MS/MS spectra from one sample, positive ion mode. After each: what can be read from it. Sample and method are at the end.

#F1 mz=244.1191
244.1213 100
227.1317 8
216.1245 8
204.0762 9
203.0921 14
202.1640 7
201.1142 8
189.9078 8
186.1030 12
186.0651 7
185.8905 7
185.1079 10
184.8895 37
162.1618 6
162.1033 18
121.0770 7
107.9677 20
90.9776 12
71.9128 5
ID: Losses from the precursor: CO to 216.1245, HNCO to 201.1142. Low-mass fragments fit 162.1033 C9H12N3+, 121.0770 C7H9N2+. It comes off at 13.9 min.

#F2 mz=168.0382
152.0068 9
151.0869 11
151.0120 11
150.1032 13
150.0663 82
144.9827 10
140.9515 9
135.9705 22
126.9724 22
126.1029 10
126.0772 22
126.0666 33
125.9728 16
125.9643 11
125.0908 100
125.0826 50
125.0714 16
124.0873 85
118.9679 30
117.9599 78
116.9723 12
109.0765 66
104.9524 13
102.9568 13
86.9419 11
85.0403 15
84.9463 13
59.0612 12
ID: Reads as inorganic or metal-containing ion. This scan alone may not settle the call. Estimated probability 0.78. It comes off at 13.9 min.

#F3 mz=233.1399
233.1418 75 precursor
216.1131 13
215.0937 10
192.1510 9
191.1299 25 C10H15N4+ (C2H2O lost)
191.0935 28 C9H11N4O+ (C3H6 lost)
190.0982 30 C10H12N3O+ (C2H5N lost)
176.0822 11 C9H10N3O+ (C3H7N lost)
175.1227 11
175.0991 12 C9H11N4+ (C3H6O lost)
175.0859 11
174.1032 27 C10H12N3+ (C2H5NO lost)
174.0663 13 C9H8N3O+ (C3H9N lost)
173.1075 11 C11H13N2+ (CH4N2O lost)
151.0981 9 C7H11N4+ (C5H6O lost)
150.1031 13 C8H12N3+ (C4H5NO lost)
150.0762 18
149.0816 13
149.0715 17 C8H9N2O+ (C4H8N2 lost)
148.0871 100 C8H10N3+ (C4H7NO lost)
136.0876 9 C7H10N3+ (C5H7NO lost)
124.0876 44 C6H10N3+
109.0767 21 C6H9N2+
105.0041 23
104.0087 12
96.9224 15
87.9778 19
59.0612 15 C2H7N2+
ID: Ion formula probably C12H17N4O+. This ion alone may not settle the call. Estimated probability 0.77. It comes off at 13.9 min.

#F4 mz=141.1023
141.1025 100 precursor
123.0922 6 C7H11N2+ (H2O lost)
123.0671 5
123.0557 5
122.0718 18
118.9678 36
116.9724 15
113.9641 8
100.0763 8 C5H10NO+ (C2H3N lost)
99.0923 49 C5H11N2+ (C2H2O lost)
99.0812 12 C6H11O+ (CH2N2 lost)
99.0556 5 C4H7N2O+ (C3H6 lost)
98.0970 9 C6H12N+ (HNCO lost)
98.0719 43
95.0608 4 C5H7N2+ (C2H6O lost)
85.0404 9 C3H5N2O+ (C4H8 lost)
83.0610 8 C4H7N2+ (C3H6O lost)
83.0499 26 C5H7O+ (C2H6N2 lost)
82.0659 15 C5H8N+ (C2H5NO lost)
75.1005 7
74.0971 35 C4H12N+ (C3HNO lost)
71.0610 7 C3H7N2+ (C4H6O lost)
59.9312 5
59.0612 45 C2H7N2+ (C5H6O lost)
58.0660 36 C3H8N+ (C4H5NO lost)
57.0455 6 C2H5N2+ (C5H8O lost)
56.0503 6 C3H6N+ (C4H7NO lost)
55.0550 6 C4H7+ (C3H6N2O lost)
ID: Likely formula C7H12N2O ([M+H]+, ion C7H13N2O+). Estimated probability 0.87. It comes off at 13.9 min.

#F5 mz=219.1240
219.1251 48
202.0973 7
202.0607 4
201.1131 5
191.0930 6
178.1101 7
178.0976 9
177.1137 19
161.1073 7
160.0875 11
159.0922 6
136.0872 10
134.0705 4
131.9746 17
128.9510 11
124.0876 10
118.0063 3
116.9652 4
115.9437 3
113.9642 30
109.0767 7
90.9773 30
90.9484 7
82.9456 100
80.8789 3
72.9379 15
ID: Losses from the precursor: C2H2O to 177.1137. Low-mass fragments fit 160.0875 C9H10N3+, 159.0922 C10H11N2+, 136.0872 C7H10N3+, 124.0876 C6H10N3+, 109.0767 C6H9N2+. It comes off at 13.9 min.

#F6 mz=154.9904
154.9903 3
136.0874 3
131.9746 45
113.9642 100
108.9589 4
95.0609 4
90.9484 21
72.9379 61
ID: Reads as inorganic or metal-containing ion. Estimated probability 0.80. It comes off at 13.9 min.

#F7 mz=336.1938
336.1936 100 precursor
319.1654 12
308.8983 2
296.1512 4
295.1660 8 C15H23N2O4+ (C2H3N lost)
278.1400 3 C15H20NO4+ (C2H6N2 lost)
273.0283 2
254.1397 14 C13H20NO4+ (C4H6N2 lost)
218.8698 4
214.0982 3
213.1142 9 C11H17O4+
196.0006 3
189.1118 3
172.0875 6 C10H10N3+
149.0715 21 C8H9N2O+
148.0872 5 C8H10N3+
124.0871 4 C6H10N3+
107.0606 4 C6H7N2+
90.9772 3
80.9487 4
64.9783 8
ID: Ion formula probably C17H26N3O4+. Estimated probability 0.69. It comes off at 13.9 min.

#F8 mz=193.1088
193.1091 100 precursor
176.1187 22
176.0824 54 C9H10N3O+ (NH3 lost)
165.1144 13 C8H13N4+ (CO lost)
153.0656 14
152.1184 16
152.0932 13
152.0822 46 C7H10N3O+ (C2H3N lost)
151.0977 36 C7H11N4+ (C2H2O lost)
151.0876 10 C8H11N2O+ (CH2N2 lost)
150.1029 18 C8H12N3+ (HNCO lost)
150.0662 11 C7H8N3O+ (C2H5N lost)
149.1077 12
148.0869 13 C8H10N3+ (CH3NO lost)
135.0918 33 C8H11N2+ (CH2N2O lost)
135.0664 10 C6H7N4+ (C3H6O lost)
135.0551 13 C7H7N2O+ (C2H6N2 lost)
135.0444 68
134.0969 16
134.0715 20 C7H8N3+ (C2H5NO lost)
129.9793 30
124.0872 14 C6H10N3+ (C3H3NO lost)
123.0923 9 C7H11N2+ (C2H2N2O lost)
111.9687 46
111.0922 10 C6H11N2+ (C3H2N2O lost)
109.0766 12 C6H9N2+ (C3H4N2O lost)
107.0609 18 C6H7N2+ (C3H6N2O lost)
58.0659 24 C3H8N+
ID: Ion formula C9H13N4O+; adduct and structure open. This ion alone may not settle the call. Estimated probability 0.98. It comes off at 13.9 min.

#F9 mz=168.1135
168.1133 62 precursor
152.0066 7
151.0867 13 C8H11N2O+ (NH3 lost)
150.1027 19 C8H12N3+ (H2O lost)
150.0664 22
127.1232 6
127.0869 11 C6H11N2O+ (C2H3N lost)
126.1027 20 C6H12N3+ (C2H2O lost)
126.0862 11
126.0770 13
126.0664 16 C5H8N3O+ (C3H6 lost)
125.1075 6 C7H13N2+ (HNCO lost)
125.0907 42
125.0825 34
125.0713 12 C6H9N2O+ (C2H5N lost)
124.0874 31 C6H10N3+ (C2H4O lost)
123.0917 5 C7H11N2+ (CH3NO lost)
110.0969 7 C7H12N+ (CH2N2O lost)
110.0798 5
110.0606 10 C6H8NO+ (C2H6N2 lost)
109.0766 100 C6H9N2+ (C2H5NO lost)
97.0768 9 C5H9N2+ (C3H5NO lost)
86.0608 9 C4H8NO+ (C4H6N2 lost)
85.0403 7 C3H5N2O+ (C5H9N lost)
84.0563 10 C3H6N3+ (C5H8O lost)
83.0611 13 C4H7N2+ (C4H7NO lost)
68.0501 5 C4H6N+
59.0613 17 C2H7N2+
ID: Likely formula C8H13N3O ([M+H]+, ion C8H14N3O+). Estimated probability 0.84. It comes off at 13.9 min.

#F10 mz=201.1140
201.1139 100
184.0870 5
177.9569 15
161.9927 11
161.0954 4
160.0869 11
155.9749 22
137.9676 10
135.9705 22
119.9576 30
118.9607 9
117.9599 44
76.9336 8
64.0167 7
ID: Reads as inorganic or metal-containing ion. Estimated probability 0.80. It comes off at 13.9 min.

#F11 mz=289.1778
289.1742 6
247.1175 5
231.1249 4
190.0973 3
167.1008 8
167.0821 7
166.0978 100 C8H12N3O+
165.1134 7 C8H13N4+
148.0873 6 C8H10N3+
125.0910 4
125.0712 15 C6H9N2O+
124.0873 97 C6H10N3+
124.0375 7
83.0612 3
ID: Likely formula C14H20N6O ([M+H]+, ion C14H21N6O+). This scan alone may not settle the call. Estimated probability 0.82. It comes off at 13.9 min.

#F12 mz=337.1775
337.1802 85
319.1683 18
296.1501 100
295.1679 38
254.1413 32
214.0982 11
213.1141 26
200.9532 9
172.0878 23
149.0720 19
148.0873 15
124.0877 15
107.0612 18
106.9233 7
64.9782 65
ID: Losses from the precursor: H2O to 319.1683, C2H2O to 295.1679. Low-mass fragments fit 172.0878 C10H10N3+, 148.0873 C8H10N3+, 124.0877 C6H10N3+, 107.0612 C6H7N2+. It comes off at 13.9 min.

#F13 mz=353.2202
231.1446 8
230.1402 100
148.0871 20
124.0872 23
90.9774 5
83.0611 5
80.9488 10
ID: Low-mass fragments fit 124.0872 C6H10N3+, 83.0611 C4H7N2+. It comes off at 13.9 min.

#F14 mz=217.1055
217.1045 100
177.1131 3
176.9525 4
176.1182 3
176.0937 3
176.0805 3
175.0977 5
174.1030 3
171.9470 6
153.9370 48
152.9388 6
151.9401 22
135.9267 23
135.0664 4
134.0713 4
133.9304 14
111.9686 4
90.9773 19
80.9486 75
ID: Reads as inorganic or metal-containing ion. Estimated probability 0.80. It comes off at 13.9 min.

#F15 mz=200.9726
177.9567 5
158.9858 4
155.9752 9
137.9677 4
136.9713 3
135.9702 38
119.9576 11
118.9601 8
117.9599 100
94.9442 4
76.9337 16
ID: Reads as inorganic or metal-containing ion. Estimated probability 0.80. It comes off at 14.0 min.

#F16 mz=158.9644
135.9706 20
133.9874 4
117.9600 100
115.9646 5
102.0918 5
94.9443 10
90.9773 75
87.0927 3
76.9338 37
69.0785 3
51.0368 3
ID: Reads as inorganic or metal-containing ion. Estimated probability 0.80. It comes off at 13.9 min.

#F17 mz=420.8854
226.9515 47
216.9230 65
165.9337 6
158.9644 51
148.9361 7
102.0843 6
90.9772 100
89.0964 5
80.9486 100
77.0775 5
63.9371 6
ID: Reads as inorganic or metal-containing ion. Estimated probability 0.80. It comes off at 13.9 min.

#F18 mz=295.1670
295.1667 100 precursor
278.1388 2
255.1237 4
254.1405 17 C14H16N5+ (C2H3N lost)
237.1115 4
226.9513 3
214.0972 2
213.1136 11 C12H13N4+ (C4H6N2 lost)
172.0871 13 C10H10N3+
158.9644 12
148.0870 7 C8H10N3+
124.0871 2 C6H10N3+
107.0611 6 C6H7N2+
90.9773 26
80.9487 2
66.0348 1 C4H4N+
62.9973 1
ID: Ion formula C16H19N6+; adduct and structure open. Estimated probability 0.96. It comes off at 13.9 min.

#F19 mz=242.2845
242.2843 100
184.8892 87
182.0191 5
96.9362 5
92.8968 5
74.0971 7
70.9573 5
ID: Ion formula probably C16H36N+. It comes off at 13.9 min.

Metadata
MS platform: Q Exactive
Method: C18 RP UHPLC, Q Exactive, positive mode
Run type: blank
Dataset: Lab Serum Samples 11122019
Keywords: Mouse, serum
